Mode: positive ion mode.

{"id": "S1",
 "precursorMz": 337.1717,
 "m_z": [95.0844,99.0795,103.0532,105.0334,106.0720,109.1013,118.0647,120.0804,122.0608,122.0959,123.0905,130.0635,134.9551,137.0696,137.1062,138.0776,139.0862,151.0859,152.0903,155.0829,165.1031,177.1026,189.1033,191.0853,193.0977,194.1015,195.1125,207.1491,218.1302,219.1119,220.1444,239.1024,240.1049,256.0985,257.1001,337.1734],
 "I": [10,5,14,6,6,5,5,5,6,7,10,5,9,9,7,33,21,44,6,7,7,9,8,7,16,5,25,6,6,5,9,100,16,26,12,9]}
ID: By mass alone: 109.1013 C8H13+. Ranked ion formulas (unconfirmed): C12H25N4O7+ (93% of fragment height). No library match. It comes off at 349 s.

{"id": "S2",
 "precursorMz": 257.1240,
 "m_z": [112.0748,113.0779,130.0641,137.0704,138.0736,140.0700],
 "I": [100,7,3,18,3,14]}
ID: Ranked ion formulas (unconfirmed): C10H17N4O4+ (90% of fragment height). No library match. It comes off at 351 s.

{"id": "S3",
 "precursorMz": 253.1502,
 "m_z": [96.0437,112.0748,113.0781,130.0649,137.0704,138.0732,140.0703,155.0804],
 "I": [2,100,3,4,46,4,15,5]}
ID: Ranked ion formulas (unconfirmed): C13H21N2O3+ (89% of fragment height). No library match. It comes off at 352 s.

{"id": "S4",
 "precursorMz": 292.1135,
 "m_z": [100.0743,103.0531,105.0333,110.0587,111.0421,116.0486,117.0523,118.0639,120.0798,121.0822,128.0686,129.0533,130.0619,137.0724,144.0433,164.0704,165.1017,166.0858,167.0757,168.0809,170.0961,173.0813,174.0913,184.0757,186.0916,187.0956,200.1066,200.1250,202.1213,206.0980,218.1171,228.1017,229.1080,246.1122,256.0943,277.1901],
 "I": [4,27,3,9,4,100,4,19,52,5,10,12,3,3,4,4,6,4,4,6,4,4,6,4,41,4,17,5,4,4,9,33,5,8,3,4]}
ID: Ranked ion formulas (unconfirmed): C15H18NO5+ (91% of fragment height). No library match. It comes off at 353 s.

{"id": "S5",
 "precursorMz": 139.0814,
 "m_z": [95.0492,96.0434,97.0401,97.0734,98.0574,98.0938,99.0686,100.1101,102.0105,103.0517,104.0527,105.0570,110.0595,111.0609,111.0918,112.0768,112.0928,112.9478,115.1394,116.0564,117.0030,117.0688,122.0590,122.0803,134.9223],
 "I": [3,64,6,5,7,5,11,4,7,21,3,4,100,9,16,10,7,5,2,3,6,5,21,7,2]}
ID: No confident formula. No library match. It comes off at 367 s.

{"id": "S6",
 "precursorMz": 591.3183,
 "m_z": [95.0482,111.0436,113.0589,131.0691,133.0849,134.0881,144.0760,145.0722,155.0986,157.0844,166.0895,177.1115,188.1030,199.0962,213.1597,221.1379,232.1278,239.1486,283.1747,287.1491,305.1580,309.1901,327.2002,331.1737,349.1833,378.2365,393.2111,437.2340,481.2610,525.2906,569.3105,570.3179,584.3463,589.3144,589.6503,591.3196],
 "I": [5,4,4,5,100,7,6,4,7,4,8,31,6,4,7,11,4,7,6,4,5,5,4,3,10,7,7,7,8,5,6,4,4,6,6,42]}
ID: Best ion formula, uncertain: C25H51O15+. It comes off at 382 s.
Peak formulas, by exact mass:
  m/z 591.3196 C25H51O15+ precursor
  m/z 525.2906 C24H45O12+ loss of CH6O3
  m/z 481.2610 C22H41O11+
  m/z 309.1901 C14H29O7+
  m/z 305.1580 C14H25O7+
  m/z 287.1491 C14H23O6+
  m/z 283.1747 C12H27O7+
  m/z 239.1486 C10H23O6+
  m/z 221.1379 C10H21O5+
  m/z 177.1115 C8H17O4+
  m/z 131.0691 C6H11O3+
  m/z 113.0589 C6H9O2+
  m/z 111.0436 C6H7O2+
  m/z 95.0482 C6H7O+
Chance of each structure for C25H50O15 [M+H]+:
  O=C(OCCOCCOCCOCCOCCOCCO)OCCOCCOCCOCCOCCOCCO (0.20)
  O=C(O)OCCOCCOCCOCCOCCOCCOCCOCCOCCOCCOCCOCCO (0.07)
  other (0.73)

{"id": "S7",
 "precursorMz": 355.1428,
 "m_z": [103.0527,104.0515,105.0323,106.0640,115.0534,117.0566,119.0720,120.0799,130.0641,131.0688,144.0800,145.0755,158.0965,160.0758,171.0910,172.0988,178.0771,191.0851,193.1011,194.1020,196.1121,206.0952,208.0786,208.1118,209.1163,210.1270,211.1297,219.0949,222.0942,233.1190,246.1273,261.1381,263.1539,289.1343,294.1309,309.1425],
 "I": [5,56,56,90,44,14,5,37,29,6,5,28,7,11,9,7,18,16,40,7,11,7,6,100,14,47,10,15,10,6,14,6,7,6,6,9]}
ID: Best ion formula, uncertain: C23H19N2O2+. It comes off at 394 s.
Peak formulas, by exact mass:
  m/z 289.1343 C19H17N2O+ loss of C4H2O
  m/z 246.1273 C18H16N+
  m/z 208.1118 C15H14N+
  m/z 206.0952 C15H12N+
  m/z 196.1121 C14H14N+
  m/z 193.1011 C15H13+
  m/z 191.0851 C15H11+
  m/z 171.0910 C11H11N2+
  m/z 160.0758 C10H10NO+
  m/z 158.0965 C11H12N+
  m/z 145.0755 C9H9N2+
  m/z 144.0800 C10H10N+
  m/z 130.0641 C9H8N+
  m/z 120.0799 C8H10N+
  m/z 115.0534 C9H7+
  m/z 106.0640 C7H8N+
  m/z 105.0323 C7H5O+
  m/z 103.0527 C8H7+
Chance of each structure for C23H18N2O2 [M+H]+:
  isofezolac, O=C(O)Cc1c(-c2ccccc2)c(-c2ccccc2)nn1-c1ccccc1 (0.46)
  other (0.54)

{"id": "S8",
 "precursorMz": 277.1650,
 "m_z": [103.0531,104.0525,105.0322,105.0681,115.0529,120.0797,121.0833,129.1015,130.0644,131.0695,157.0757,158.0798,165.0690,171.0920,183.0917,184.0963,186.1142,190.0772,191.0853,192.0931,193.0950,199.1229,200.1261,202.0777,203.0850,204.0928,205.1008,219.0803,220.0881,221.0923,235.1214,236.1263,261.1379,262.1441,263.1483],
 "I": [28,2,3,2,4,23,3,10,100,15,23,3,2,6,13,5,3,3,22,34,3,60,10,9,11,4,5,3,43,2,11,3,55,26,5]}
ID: Ranked ion formulas (unconfirmed): C19H21N2+ (82% of fragment height). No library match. It comes off at 399 s.

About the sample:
Sample origin: Photorhabdus or Xenorhabdus
Acquired on: impact
Preparation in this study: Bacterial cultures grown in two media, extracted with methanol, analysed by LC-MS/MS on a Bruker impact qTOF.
Extract: methanol
Material: bacterial culture extract
Method: Bruker impact qTOF LC-MS/MS
Project: PhotoXeno Thai screen
Repository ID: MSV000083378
